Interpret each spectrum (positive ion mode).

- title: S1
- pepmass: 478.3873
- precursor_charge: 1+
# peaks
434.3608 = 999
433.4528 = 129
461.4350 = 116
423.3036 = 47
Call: Candidate ion formulas, none certain: C29H52NO4+ (score 0.16, explains 41%). Eluted at 34.1 min.

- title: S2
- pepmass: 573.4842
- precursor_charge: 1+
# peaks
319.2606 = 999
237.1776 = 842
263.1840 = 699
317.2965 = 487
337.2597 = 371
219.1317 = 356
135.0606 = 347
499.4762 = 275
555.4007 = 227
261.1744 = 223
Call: Tentative composition C37H65O4+. Eluted at 34.4 min.

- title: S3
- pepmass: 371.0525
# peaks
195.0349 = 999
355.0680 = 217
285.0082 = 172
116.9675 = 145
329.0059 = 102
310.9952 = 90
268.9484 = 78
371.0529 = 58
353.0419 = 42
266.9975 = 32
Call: Reads as metal adduct ion. This scan alone may not settle the call. Eluted at 34.4 min.

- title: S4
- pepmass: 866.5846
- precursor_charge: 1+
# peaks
385.2083 = 999 [C19H31NO7+•]
339.2633 = 999 [C17H40O4P+]
681.7013 = 363
510.3145 = 250
509.2676 = 219
464.3022 = 211 [C27H45O4P+•]
463.2264 = 150
785.5870 = 133
848.7031 = 125
803.5900 = 113
Call: Tentative composition C48H85NO10P+. Likely class: Glycerophospholipids. Eluted at 34.5 min.

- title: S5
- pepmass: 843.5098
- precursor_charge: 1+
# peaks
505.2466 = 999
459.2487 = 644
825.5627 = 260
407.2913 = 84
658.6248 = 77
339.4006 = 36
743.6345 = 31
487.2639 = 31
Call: Tentative composition C46H77NaO10P+. This scan alone may not settle the call. Eluted at 34.5 min.

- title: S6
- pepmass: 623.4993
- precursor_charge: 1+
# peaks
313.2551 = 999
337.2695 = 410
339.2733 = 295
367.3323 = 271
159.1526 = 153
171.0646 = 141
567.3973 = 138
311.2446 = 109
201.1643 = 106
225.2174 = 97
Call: Composition C41H67O4+; not identified further. This scan alone may not settle the call. Eluted at 35.0 min.

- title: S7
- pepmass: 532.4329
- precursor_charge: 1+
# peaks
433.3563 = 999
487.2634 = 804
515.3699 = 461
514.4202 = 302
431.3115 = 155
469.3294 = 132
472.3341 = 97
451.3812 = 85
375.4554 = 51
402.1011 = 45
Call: Tentative composition C33H58NO4+. Eluted at 35.1 min.

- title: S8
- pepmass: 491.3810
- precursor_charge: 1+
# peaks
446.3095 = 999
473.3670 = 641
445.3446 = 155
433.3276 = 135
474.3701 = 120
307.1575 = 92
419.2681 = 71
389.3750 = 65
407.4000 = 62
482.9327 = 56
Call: Tentative composition C29H51N2O4+. Eluted at 35.3 min.

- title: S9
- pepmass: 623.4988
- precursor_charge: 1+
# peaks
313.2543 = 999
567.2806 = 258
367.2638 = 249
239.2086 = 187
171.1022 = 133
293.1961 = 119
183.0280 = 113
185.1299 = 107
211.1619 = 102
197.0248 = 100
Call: Composition C41H67O4+; not identified further. This scan alone may not settle the call. Eluted at 36.1 min.

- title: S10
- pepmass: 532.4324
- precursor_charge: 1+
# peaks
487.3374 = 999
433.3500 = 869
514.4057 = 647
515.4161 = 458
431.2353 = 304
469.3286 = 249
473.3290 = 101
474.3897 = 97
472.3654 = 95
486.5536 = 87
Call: Tentative composition C33H58NO4+. Eluted at 36.1 min.

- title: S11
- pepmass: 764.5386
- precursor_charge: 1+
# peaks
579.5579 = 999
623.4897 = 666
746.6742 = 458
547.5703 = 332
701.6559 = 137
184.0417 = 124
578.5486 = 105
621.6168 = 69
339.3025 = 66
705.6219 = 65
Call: Tentative composition C40H79NO10P+. Eluted at 36.2 min.

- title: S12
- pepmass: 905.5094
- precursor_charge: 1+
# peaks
645.5133 = 999
600.5425 = 232
282.9542 = 177
623.6635 = 95
599.5358 = 50
663.5319 = 43 [C44H71O4+]
Call: Tentatively the lipid PI 38:6 (C47H79O13P, [M+Na]+). This ion alone may not settle the call. Eluted at 36.3 min.

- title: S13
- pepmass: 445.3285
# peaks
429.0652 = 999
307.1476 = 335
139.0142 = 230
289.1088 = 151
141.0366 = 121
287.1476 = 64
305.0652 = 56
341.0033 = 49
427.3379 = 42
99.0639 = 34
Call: Reads as siloxane background ion. This scan alone may not settle the call. Eluted at 36.3 min.

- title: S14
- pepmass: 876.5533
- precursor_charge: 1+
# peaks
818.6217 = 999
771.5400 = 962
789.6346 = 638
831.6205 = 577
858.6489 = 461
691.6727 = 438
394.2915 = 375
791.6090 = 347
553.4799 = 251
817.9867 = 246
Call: Tentative composition C45H83NO13P+. Some main peaks are unassigned, so the spectrum may be mixed. Eluted at 36.4 min.

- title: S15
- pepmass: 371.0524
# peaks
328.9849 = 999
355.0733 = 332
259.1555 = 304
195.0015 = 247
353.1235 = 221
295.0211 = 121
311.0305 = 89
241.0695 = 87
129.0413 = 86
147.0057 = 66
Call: Reads as metal adduct ion. This scan alone may not settle the call. Eluted at 36.5 min.

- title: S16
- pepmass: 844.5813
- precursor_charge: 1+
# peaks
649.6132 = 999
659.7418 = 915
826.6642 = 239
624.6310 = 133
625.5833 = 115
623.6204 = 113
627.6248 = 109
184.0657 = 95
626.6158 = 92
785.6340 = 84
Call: Tentative composition C49H83NO8P+. This scan alone may not settle the call. Some main peaks are unassigned, so the spectrum may be mixed. Eluted at 36.9 min.

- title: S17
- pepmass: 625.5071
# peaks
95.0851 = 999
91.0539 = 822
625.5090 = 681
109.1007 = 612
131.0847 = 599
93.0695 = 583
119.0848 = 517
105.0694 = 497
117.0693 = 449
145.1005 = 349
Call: By mass alone: 145.1005 C11H13+, 131.0847 C10H11+, 119.0848 C9H11+, 117.0693 C9H9+, 109.1007 C8H13+, 105.0694 C8H9+, 95.0851 C7H11+, 93.0695 C7H9+, 91.0539 C7H7+. Often a marker: 91.0539 (benzyl or tropylium); isomers are possible. Eluted at 36.9 min.

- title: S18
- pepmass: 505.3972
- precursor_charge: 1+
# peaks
487.3854 = 999 [C30H51N2O3+ loss of H2O]
460.3749 = 637 [C29H50NO3+ loss of CH3NO]
496.9711 = 238
488.4167 = 226
447.2255 = 207
283.1029 = 184
442.2311 = 165
417.2288 = 121
486.7001 = 117
469.4728 = 105
Call: Tentative composition C30H53N2O4+. Eluted at 37.0 min.

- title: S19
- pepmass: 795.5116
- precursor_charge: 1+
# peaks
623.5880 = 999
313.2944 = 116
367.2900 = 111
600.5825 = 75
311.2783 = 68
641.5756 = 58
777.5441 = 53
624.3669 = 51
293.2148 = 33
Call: Composition C44H76O10P+; not identified further. This scan alone may not settle the call. Some main peaks are unassigned, so the spectrum may be mixed. Eluted at 37.5 min.

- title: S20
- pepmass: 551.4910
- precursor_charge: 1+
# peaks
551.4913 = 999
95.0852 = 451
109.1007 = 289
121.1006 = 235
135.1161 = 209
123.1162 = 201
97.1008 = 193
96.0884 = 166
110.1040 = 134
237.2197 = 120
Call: By mass alone: 135.1161 C10H15+, 123.1162 C9H15+, 121.1006 C9H13+, 109.1007 C8H13+, 97.1008 C7H13+, 95.0852 C7H11+. Eluted at 37.6 min.

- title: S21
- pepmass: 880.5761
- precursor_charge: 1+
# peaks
575.4991 = 999
286.9885 = 666
793.4721 = 421 [C42H70N2O10P+ loss of C5H13N]
184.0726 = 228 [C5H15NO4P+]
623.4917 = 84
313.2718 = 71 [C19H37O3+]
457.1292 = 69
827.4472 = 63
410.1850 = 62
498.5758 = 60
Call: Tentative composition C47H83N3O10P+. This ion alone may not settle the call. Eluted at 37.9 min.

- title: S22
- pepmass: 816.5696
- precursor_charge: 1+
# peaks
198.9730 = 999
313.2721 = 802 [C19H37O3+]
184.0722 = 400 [C5H15NO4P+]
95.0852 = 229 [C7H11+]
599.4998 = 193 [C39H67O4+]
119.0849 = 163 [C9H11+]
91.0539 = 148 [C7H7+]
203.1780 = 127 [C15H23+]
109.1007 = 126 [C8H13+]
133.1004 = 117 [C10H13+]
Call: Tentative composition C44H83NO10P+. The call may need more than this one scan. Eluted at 37.9 min.

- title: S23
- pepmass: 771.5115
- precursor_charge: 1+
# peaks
313.2720 = 999 [C19H37O3+]
287.2355 = 451 [C20H31O+]
343.2606 = 374 [C23H35O2+]
269.2246 = 340 [C20H29+]
195.0019 = 307
599.4951 = 226
184.0720 = 207 [C9H12O4+•]
305.2456 = 113 [C20H33O2+]
361.2721 = 107 [C23H37O3+]
576.4993 = 95
Call: Ion C42H76O10P+, likely [M+H]+ of C42H75O10P; structure open. Eluted at 38.0 min.

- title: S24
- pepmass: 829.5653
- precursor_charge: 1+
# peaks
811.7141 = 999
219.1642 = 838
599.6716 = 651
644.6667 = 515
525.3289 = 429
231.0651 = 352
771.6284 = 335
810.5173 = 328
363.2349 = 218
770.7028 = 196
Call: Tentative composition C44H82N2O10P+. This scan alone may not settle the call. Eluted at 38.1 min.

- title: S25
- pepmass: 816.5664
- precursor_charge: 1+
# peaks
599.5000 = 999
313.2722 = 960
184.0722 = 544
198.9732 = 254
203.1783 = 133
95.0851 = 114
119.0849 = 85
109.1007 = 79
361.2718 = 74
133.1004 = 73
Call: By mass alone: 133.1004 C10H13+, 119.0849 C9H11+, 109.1007 C8H13+, 95.0851 C7H11+. Eluted at 38.9 min.

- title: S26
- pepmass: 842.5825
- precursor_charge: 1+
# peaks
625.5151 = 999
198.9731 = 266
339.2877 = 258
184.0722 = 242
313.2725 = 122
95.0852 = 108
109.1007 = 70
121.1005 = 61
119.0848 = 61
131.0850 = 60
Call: By mass alone: 131.0850 C10H11+, 121.1005 C9H13+, 119.0848 C9H11+, 109.1007 C8H13+, 95.0852 C7H11+. Eluted at 39.0 min.

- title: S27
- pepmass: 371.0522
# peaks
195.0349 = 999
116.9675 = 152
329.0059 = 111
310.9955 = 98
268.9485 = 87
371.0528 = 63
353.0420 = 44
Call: Reads as metal adduct ion. Eluted at 39.1 min.

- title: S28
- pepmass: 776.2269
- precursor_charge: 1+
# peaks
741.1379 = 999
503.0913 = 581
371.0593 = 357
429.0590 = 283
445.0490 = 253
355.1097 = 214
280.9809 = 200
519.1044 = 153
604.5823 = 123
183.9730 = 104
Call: Reads as siloxane background ion. This scan alone may not settle the call. Eluted at 39.2 min.

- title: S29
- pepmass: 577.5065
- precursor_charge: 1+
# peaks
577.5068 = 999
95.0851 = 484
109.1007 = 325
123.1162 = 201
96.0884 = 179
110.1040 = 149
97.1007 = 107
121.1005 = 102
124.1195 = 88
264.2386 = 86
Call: By mass alone: 123.1162 C9H15+, 121.1005 C9H13+, 109.1007 C8H13+, 97.1007 C7H13+, 95.0851 C7H11+. Eluted at 39.6 min.

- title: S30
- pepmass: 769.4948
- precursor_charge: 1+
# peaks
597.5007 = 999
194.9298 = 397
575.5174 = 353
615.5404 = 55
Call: Tentative composition C40H75NaO10P+. This ion alone may not settle the call. Eluted at 39.6 min.

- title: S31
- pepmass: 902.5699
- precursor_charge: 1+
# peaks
817.5077 = 999 [C42H76NO12P+•]
815.6222 = 268
791.5927 = 250
286.9896 = 229 [C9H5NO10+•]
884.6621 = 216
470.4207 = 211
842.5127 = 178 [C44H77NO12P+ loss of C3H8O]
455.3954 = 151
456.3632 = 148
469.3771 = 132 [C28H54O3P+]
Call: Tentative composition C47H85NO13P+. Eluted at 39.6 min.

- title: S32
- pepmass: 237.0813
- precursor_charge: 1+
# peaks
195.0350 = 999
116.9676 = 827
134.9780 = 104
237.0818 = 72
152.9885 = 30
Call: Likely calcium adduct ion: CaC8H21O3S+. Eluted at 39.6 min.

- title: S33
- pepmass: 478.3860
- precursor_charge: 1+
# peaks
460.3394 = 999
154.1581 = 898 [C10H20N+]
172.1684 = 857 [C10H22NO+]
156.1738 = 642 [C10H22N+]
149.0225 = 597 [C8H5O3+]
137.1318 = 411 [C10H17+]
419.8493 = 389
155.1425 = 275 [C10H19O+]
95.0852 = 226 [C7H11+]
360.8391 = 126
Call: Tentative composition C29H52NO4+. This ion alone may not settle the call. Eluted at 39.7 min.

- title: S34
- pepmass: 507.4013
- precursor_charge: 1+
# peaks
462.3694 = 999 [C29H50O4+•]
489.3922 = 297 [C31H53O4+ loss of H2O]
461.3707 = 128
448.3504 = 83
490.4369 = 63
447.2998 = 39
449.3829 = 38
155.1707 = 37
471.5173 = 32
156.1869 = 31
Call: Tentative composition C31H55O5+. Eluted at 39.8 min.

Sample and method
Organism or sample type: Mus musculus
Mass spectrometer: LTQ Orbitrap Velos Pro
Method: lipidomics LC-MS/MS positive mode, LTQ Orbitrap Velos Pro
Time: 4 days
Material: lung
Dataset: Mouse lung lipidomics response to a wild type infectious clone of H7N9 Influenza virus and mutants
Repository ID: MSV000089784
